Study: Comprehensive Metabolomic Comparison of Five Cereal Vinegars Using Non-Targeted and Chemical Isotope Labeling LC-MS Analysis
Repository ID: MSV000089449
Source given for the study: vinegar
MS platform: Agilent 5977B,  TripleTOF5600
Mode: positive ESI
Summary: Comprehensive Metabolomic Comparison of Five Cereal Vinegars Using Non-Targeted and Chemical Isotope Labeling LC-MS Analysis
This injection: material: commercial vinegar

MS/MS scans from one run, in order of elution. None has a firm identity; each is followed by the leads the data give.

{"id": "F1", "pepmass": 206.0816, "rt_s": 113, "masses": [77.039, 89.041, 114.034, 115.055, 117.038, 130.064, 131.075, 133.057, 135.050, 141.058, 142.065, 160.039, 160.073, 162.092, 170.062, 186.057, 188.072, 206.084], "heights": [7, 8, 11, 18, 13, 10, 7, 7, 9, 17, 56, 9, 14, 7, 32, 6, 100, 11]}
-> Ion C11H12NO3+, likely [M+H]+ of C11H11NO3; structure open.

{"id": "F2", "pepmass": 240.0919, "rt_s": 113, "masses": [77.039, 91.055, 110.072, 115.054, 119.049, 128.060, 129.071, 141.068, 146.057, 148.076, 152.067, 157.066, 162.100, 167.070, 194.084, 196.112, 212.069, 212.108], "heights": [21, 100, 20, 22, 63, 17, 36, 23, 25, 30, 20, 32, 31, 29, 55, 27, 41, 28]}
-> Low-mass fragments fit 129.071 C10H9+, 91.055 C7H7+, 77.039 C6H5+.

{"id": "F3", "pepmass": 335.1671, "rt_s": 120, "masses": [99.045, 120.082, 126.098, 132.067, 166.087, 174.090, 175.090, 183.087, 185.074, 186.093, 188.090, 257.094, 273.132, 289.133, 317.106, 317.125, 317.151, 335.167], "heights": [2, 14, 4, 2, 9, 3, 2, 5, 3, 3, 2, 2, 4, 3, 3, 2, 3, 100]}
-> Low-mass fragments fit 120.082 C8H10N+, 99.045 C5H7O2+.

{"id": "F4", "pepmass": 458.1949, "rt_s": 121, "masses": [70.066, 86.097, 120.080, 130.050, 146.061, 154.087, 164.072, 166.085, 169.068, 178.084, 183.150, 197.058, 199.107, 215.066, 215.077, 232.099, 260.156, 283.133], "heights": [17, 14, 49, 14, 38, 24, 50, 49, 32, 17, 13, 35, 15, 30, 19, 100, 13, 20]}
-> Low-mass fragments fit 154.087 C8H12NO2+, 130.050 C5H8NO3+, 86.097 C5H12N+, 70.066 C4H8N+.

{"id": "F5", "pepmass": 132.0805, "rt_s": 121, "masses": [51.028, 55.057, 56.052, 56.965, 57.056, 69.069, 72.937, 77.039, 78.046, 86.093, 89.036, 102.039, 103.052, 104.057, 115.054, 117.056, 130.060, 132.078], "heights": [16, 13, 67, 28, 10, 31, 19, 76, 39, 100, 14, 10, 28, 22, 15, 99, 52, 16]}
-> Ion formula probably C9H10N+. Some main peaks are unassigned, so the spectrum may be mixed.

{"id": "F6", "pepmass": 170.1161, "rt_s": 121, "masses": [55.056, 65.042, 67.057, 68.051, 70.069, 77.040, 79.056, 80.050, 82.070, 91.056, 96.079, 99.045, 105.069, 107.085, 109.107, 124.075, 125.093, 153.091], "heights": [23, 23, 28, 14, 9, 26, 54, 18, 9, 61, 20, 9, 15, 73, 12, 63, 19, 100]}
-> Ion formula probably C9H16NO2+. The call may need more than this one scan.

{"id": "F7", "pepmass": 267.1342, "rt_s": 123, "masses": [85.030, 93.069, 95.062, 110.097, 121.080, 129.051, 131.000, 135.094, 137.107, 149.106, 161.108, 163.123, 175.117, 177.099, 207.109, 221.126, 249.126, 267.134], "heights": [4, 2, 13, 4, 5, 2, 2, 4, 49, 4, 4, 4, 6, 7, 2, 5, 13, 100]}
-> Ion formula probably C13H19N2O4+. The call may need more than this one scan. (p = 0.61).
Fragment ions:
85.030: C4H5O2+ (C9H14N2O2 lost)
110.097: C7H12N+ (C6H7NO4 lost)
137.107: C8H13N2+ (C5H6O4 lost)
161.108: C10H13N2+ (C3H6O4 lost)
163.123: C10H15N2+ (C3H4O4 lost)
267.134: C13H19N2O4+ (precursor)

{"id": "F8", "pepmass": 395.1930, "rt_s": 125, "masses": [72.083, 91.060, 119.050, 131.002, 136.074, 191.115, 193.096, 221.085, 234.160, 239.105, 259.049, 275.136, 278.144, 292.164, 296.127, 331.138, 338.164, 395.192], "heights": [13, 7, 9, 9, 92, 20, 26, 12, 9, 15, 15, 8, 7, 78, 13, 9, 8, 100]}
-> Ion formula probably C18H27N4O6+. (p = 0.57).
Fragment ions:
119.050: C8H7O+
191.115: C6H15N4O3+
221.085: C15H11NO+•
234.160: C13H20N3O+ (C5H7NO5 lost)
239.105: C11H15N2O4+ (C7H12N2O2 lost)
275.136: C10H19N4O5+ (C8H8O lost)
292.164: C15H22N3O3+ (C3H5NO3 lost)
395.192: C18H27N4O6+ (precursor)

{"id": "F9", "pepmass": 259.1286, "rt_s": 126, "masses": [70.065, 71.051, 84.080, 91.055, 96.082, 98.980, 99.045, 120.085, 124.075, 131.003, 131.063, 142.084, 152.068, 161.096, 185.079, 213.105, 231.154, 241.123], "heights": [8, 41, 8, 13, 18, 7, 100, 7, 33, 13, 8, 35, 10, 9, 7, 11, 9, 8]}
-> Ion formula probably C11H19N2O5+.

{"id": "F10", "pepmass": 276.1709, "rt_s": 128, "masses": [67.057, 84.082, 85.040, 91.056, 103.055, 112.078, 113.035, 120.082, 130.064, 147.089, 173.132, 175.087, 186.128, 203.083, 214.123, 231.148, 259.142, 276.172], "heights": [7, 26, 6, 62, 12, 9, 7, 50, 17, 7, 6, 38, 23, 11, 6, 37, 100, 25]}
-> Ion formula C15H22N3O2+; adduct and structure open. A better scan would help confirm this.

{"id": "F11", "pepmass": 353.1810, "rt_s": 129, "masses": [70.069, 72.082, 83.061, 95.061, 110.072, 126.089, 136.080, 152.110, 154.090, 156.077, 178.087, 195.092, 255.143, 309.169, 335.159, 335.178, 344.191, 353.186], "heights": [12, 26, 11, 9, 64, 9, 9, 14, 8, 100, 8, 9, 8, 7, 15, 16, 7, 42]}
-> Ion formula probably C16H25N4O5+. (p = 0.54).
Fragment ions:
83.061: C4H7N2+
95.061: C5H7N2+
110.072: C5H8N3+
156.077: C6H10N3O2+ (C10H15NO3 lost)
178.087: C10H12NO2+ (C6H13N3O3 lost)
195.092: C13H11N2+ (C3H14N2O5 lost)
353.186: C16H25N4O5+ (precursor)

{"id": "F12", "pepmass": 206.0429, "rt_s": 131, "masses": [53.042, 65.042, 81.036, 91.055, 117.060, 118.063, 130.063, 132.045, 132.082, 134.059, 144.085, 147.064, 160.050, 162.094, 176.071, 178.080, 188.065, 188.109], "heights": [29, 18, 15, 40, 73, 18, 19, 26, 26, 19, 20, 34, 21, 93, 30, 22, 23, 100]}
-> Unknown.

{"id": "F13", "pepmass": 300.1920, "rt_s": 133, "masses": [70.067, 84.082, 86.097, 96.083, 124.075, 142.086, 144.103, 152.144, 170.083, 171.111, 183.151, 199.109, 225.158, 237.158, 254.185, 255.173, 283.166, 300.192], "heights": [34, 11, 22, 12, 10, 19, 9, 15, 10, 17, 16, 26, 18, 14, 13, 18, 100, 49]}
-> Ion C14H26N3O4+, likely [M+H]+ of C14H25N3O4; structure open. (p = 0.82).
Fragment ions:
86.097: C5H12N+
124.075: C7H10NO+ (C7H16N2O3 lost)
142.086: C7H12NO2+ (C7H14N2O2 lost)
144.103: C7H14NO2+ (C7H12N2O2 lost)
152.144: C10H18N+ (C4H8N2O4 lost)
170.083: C11H10N2+•
199.109: C9H15N2O3+ (C5H11NO lost)
254.185: C13H24N3O2+ (CH2O2 lost)
283.166: C14H23N2O4+ (NH3 lost)
300.192: C14H26N3O4+ (precursor)

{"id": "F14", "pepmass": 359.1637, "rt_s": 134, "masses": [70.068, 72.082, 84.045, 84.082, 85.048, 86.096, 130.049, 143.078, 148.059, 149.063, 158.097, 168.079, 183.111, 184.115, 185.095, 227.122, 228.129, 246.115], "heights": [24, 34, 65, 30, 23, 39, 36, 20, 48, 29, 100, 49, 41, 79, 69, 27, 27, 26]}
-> Ion formula probably C15H24N3O7+. What was isolated is the M+1 isotope of that ion.

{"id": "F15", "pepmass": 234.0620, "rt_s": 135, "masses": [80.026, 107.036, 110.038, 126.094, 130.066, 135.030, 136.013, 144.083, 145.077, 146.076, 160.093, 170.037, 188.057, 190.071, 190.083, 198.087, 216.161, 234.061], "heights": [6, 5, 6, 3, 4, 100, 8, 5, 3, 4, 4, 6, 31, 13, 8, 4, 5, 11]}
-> Ion formula probably C9H8N5O3+. (p = 0.54).
Fragment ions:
135.030: C5H3N4O+ (C4H5NO2 lost)
188.057: C8H6N5O+ (CH2O2 lost)
234.061: C9H8N5O3+ (precursor)
